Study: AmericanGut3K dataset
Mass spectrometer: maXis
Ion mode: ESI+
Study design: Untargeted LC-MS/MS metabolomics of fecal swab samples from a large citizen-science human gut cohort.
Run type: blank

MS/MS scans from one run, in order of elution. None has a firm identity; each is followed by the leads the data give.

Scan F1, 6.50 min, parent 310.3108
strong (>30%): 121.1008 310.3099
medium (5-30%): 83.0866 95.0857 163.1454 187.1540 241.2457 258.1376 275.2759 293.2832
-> Tentatively the lipid FA 20:1 amide (C20H39NO, [M+H]+).

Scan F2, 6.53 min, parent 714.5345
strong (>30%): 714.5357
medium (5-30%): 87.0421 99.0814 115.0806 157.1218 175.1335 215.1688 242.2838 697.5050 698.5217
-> Tentative composition C36H76NO12+. This ion alone may not settle the call.
Peaks:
  157.1218: C9H17O2+
  175.1335: C9H19O3+
  242.2838: C16H36N+
  697.5050: C36H73O12+ loss of NH3
  714.5357: C36H76NO12+ (precursor)

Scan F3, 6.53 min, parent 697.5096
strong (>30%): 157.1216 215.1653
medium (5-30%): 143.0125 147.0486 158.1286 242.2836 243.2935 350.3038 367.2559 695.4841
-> Tentative composition C36H73O12+. This scan alone may not settle the call.
